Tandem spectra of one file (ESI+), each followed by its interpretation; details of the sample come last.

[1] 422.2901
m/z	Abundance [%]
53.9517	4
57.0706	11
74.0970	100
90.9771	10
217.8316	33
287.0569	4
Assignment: Ion formula probably C24H40NO5+. It comes off at 6.5 min.
Annotated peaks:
57.0706: C4H9+
74.0970: C4H12N+

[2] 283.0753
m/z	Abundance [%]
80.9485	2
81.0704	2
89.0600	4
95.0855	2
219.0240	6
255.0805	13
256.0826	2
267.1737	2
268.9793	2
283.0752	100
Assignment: Neutral losses: CO to 255.0805. Low-mass fragments fit 95.0855 C7H11+, 89.0600 C4H9O2+, 81.0704 C6H9+. No confident formula. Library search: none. It comes off at 6.7 min.

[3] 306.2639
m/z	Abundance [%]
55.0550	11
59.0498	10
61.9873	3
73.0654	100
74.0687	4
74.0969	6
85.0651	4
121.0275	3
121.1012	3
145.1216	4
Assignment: Ion formula probably C16H36NO4+. It comes off at 6.5 min.
Annotated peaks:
55.0550: C4H7+
59.0498: C3H7O+
73.0654: C4H9O+
145.1216: C8H17O2+
Chance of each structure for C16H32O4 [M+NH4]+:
0.18 1,6,11,16-tetraoxacycloicosane, C1CCOCCCCOCCCCOCCCCOC1
0.82 other

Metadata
Source given for the study: environmental samples
Mass spectrometer: Q Exactive HF
Preparation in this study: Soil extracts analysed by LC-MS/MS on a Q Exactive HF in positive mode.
Method: positive mode LC-MS/MS, Q Exactive HF
Material: forest soil
Setting: forest
Data set: Tuebingen Forest Soil Meta-Metabolome
